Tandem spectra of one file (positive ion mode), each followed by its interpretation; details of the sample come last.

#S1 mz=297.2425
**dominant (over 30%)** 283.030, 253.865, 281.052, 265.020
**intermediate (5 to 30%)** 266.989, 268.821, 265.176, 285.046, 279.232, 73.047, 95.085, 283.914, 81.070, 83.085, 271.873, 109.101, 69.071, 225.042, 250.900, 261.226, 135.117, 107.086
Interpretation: Best ion formula, uncertain: C18H33O3+. Some main peaks are unassigned, so the spectrum may be mixed. The spectrum may be mixed. Retention time: 14.3 min. Collision energy 32.

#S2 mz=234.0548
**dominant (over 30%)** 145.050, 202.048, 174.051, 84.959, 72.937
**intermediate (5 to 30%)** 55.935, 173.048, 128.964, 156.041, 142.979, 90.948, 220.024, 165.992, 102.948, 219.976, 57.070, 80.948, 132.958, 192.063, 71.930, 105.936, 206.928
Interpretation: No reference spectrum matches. No confident formula. Neutral losses: C5H8 to 165.992. Low-mass fragments fit 145.050 C6H9O4+, 57.070 C4H9+. Retention time: 14.3 min. Collision energy 32.

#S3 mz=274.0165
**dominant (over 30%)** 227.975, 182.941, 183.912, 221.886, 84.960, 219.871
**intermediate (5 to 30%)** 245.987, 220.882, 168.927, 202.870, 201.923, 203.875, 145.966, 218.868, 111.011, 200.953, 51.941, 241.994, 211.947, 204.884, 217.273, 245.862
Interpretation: Reads as inorganic or metal-containing ion. Retention time: 14.3 min. Collision energy 32.

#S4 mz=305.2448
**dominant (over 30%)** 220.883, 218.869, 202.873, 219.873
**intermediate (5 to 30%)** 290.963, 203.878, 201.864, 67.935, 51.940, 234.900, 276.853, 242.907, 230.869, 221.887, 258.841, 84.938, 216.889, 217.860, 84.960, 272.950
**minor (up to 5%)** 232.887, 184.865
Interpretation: Ion formula C18H34NaO2+; adduct and structure open. This ion alone may not settle the call. Some main peaks are unassigned, so the spectrum may be mixed. The spectrum may be mixed. Retention time: 14.3 min. Collision energy 32.

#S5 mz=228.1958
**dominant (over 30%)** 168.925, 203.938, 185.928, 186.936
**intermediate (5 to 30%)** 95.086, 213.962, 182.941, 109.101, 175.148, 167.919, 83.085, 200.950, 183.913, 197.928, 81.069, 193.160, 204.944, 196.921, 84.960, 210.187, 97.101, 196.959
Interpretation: Best ion formula, uncertain: C13H26NO2+. This spectrum alone may not be enough to confirm it. Some main peaks are unassigned, so the spectrum may be mixed. The spectrum may be mixed. Retention time: 14.3 min. Collision energy 32.

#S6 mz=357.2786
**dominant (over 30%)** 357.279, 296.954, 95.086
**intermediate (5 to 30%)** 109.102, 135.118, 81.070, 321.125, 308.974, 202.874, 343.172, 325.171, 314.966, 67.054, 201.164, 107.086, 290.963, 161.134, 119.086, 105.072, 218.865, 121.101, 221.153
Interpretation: Best ion formula, uncertain: C24H37O2+. The spectrum may be mixed. Retention time: 14.3 min. Collision energy 32.

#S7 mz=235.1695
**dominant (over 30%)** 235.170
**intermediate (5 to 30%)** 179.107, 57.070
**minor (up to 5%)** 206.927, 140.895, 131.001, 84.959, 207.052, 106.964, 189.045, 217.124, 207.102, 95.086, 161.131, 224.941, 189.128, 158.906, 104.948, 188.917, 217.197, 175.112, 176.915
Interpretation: Ion formula C15H23O2+; adduct and structure open. The spectrum may be mixed. Retention time: 14.3 min. Collision energy 32.

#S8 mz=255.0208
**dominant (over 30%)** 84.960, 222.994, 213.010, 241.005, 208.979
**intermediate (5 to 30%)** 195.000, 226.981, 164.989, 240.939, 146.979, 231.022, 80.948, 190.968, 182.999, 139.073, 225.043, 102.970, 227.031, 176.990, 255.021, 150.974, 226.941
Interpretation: Reads as calcium adduct ion (CaC6H15O6S+). The spectrum may be mixed. Retention time: 14.3 min. Collision energy 32.

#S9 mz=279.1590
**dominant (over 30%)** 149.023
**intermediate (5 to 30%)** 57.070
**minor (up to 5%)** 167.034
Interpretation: Tentatively Dibutyl phthalate, CCCCOC(=O)c1ccccc1C(=O)OCCCC or a related isomer (C16H22O4, [M+H]+). Likely class: Benzene and substituted derivatives. Retention time: 14.3 min. Collision energy 32.
Peak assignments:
57.070 C4H9+
149.023 C8H5O3+ (C8H18O lost)
Structure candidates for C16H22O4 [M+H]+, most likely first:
Dibutyl phthalate, CCCCOC(=O)c1ccccc1C(=O)OCCCC 0.55
Diisobutyl phthalate, CC(C)COC(=O)c1ccccc1C(=O)OCC(C)C 0.11
none of these 0.34

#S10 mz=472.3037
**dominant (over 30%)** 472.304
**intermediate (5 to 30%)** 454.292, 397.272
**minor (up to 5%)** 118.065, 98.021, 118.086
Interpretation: Tentatively glycodeoxycholic acid, CC(CCC(=O)NCC(=O)O)C1CCC2C3CCC4CC(O)CCC4(C)C3CC(O)C12C (C26H43NO5, [M+Na]+). Likely class: Steroids and steroid derivatives. Retention time: 14.3 min. Collision energy 32.
Peak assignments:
98.021 C2H5NNaO2+
118.065 C8H8N+
118.086 C5H12NO2+
397.272 C24H38NaO3+ (C2H5NO2 lost)
454.292 C26H41NNaO4+ (H2O lost)
472.304 precursor
Structure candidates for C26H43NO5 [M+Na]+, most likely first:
glycodeoxycholic acid, CC(CCC(=O)NCC(=O)O)C1CCC2C3CCC4CC(O)CCC4(C)C3CC(O)C12C 0.54
Glycoursodeoxycholic acid, CC(CCC(=O)NCC(=O)O)C1CCC2C3C(O)CC4CC(O)CCC4(C)C3CCC12C 0.07
Glycohyodeoxycholic acid, CC(CCC(=O)NCC(=O)O)C1CCC2C3CC(O)C4CC(O)CCC4(C)C3CCC12C 0.04
none of these 0.35

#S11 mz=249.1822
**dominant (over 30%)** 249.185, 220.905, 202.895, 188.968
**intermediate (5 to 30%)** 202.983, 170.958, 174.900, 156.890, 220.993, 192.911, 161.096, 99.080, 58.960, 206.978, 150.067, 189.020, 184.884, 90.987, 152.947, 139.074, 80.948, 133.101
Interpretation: Reads as inorganic or metal-containing ion. The spectrum may be mixed. Retention time: 14.3 min. Collision energy 32.

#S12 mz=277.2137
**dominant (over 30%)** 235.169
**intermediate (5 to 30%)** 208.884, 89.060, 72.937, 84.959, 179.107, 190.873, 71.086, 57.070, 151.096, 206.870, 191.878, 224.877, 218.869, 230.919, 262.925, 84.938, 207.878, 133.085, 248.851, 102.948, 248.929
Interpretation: Best ion formula, uncertain: C18H29O2+. The spectrum may be mixed. Retention time: 14.3 min. Collision energy 32.
Peak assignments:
57.070 C4H9+
71.086 C5H11+
179.107 C11H15O2+ (C7H14 lost)
235.169 C15H23O2+ (C3H6 lost)

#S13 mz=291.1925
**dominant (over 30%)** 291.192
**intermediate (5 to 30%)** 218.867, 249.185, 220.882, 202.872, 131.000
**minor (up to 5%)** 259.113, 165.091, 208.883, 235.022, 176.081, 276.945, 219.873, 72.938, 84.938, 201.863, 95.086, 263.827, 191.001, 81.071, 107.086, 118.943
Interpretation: Ion formula C16H28NaO3+; adduct and structure open. This ion alone may not settle the call. Retention time: 14.3 min. Collision energy 32.

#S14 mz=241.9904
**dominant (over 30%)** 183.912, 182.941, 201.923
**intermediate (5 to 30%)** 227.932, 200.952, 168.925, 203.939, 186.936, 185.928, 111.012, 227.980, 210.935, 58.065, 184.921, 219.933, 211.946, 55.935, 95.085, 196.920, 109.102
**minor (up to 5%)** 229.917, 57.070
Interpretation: Reads as inorganic or metal-containing ion. Retention time: 14.3 min. Collision energy 32.

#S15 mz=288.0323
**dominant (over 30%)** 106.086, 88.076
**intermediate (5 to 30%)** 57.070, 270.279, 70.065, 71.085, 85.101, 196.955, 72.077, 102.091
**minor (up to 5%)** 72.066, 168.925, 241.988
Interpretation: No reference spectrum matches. No confident formula. Low-mass fragments fit 85.101 C6H13+, 71.085 C5H11+, 70.065 C4H8N+, 57.070 C4H9+. Commonly read as 70.065 (proline immonium), though other structures fit. The spectrum may be mixed. Retention time: 14.3 min. Collision energy 32.

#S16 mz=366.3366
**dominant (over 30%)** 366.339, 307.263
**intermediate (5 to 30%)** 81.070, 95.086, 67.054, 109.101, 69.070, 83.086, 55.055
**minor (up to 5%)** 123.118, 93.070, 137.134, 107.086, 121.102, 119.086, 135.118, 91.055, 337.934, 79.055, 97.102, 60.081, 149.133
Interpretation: A weak lead: FA 18:2 ester of choline, C23H44NO2, [M]+. Retention time: 14.3 min. Collision energy 32.
Peak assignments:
55.055 C4H7+
67.054 C5H7+
69.070 C5H9+
81.070 C6H9+
83.086 C6H11+
95.086 C7H11+
109.101 C8H13+
307.263 C20H35O2+ (C3H9N lost)
366.339 precursor

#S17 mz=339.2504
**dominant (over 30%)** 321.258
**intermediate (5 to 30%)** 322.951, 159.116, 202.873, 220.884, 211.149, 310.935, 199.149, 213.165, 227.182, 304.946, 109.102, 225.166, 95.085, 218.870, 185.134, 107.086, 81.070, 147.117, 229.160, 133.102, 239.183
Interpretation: Best ion formula, uncertain: C18H36NaO4+. This spectrum alone may not be enough to confirm it. The spectrum may be mixed. Retention time: 14.3 min. Collision energy 32.

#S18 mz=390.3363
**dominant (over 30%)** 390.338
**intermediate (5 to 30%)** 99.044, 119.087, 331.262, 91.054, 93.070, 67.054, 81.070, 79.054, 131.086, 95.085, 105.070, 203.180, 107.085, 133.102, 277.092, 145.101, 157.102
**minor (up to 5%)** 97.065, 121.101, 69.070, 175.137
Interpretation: A weak lead: FA 20:4 ester of choline, C25H44NO2, [M]+. Retention time: 14.3 min. Collision energy 32.
Peak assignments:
67.054 C5H7+
69.070 C5H9+
79.054 C6H7+
81.070 C6H9+
91.054 C7H7+
93.070 C7H9+
95.085 C7H11+
97.065 C6H9O+
99.044 C5H7O2+
105.070 C8H9+
107.085 C8H11+
119.087 C9H11+
121.101 C9H13+
131.086 C10H11+
133.102 C10H13+
145.101 C11H13+
157.102 C12H13+
203.180 C15H23+ (C10H21NO2 lost)
390.338 precursor

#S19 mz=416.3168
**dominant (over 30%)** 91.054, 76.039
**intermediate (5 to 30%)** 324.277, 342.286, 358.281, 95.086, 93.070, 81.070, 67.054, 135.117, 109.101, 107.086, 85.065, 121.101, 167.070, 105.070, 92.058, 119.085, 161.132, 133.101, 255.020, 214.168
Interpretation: Likely formula C26H41NO3 ([M+H]+, ion C26H42NO3+). Retention time: 14.3 min. Collision energy 32.
Peak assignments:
67.054 C5H7+
76.039 C2H6NO2+
81.070 C6H9+
85.065 C5H9O+
91.054 C7H7+
93.070 C7H9+
95.086 C7H11+
105.070 C8H9+
107.086 C8H11+
109.101 C8H13+
119.085 C9H11+
121.101 C9H13+
133.101 C10H13+
135.117 C10H15+
161.132 C12H17+
167.070 C9H11O3+

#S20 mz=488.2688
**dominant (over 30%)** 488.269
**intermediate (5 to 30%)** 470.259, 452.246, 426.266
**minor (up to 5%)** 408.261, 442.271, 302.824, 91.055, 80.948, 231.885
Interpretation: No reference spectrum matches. No confident formula. Neutral losses: H2O to 470.259. Low-mass fragments fit 91.055 C7H7+. Retention time: 14.3 min. Collision energy 32.

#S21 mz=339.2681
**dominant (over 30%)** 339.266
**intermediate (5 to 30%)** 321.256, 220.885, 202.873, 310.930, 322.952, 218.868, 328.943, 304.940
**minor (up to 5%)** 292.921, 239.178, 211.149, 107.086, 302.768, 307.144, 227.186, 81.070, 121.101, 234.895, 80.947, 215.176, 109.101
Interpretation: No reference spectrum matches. No confident formula. Low-mass fragments fit 121.101 C9H13+, 109.101 C8H13+, 107.086 C8H11+, 81.070 C6H9+. The spectrum may be mixed. Retention time: 14.3 min. Collision energy 32.

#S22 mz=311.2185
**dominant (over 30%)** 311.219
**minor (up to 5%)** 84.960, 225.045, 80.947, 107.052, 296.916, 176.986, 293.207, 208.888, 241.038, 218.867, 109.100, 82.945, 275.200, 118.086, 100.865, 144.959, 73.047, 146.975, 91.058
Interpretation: Best ion formula, uncertain: C16H32NaO4+. This scan alone may not settle the call. Retention time: 14.4 min. Collision energy 32.

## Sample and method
Source: Homo sapiens
Mass spectrometer: Thermo Q Exactive HF-X Orbitrap
Run type: standard
Material: NIST SRM 1950 blood plasma
Sample: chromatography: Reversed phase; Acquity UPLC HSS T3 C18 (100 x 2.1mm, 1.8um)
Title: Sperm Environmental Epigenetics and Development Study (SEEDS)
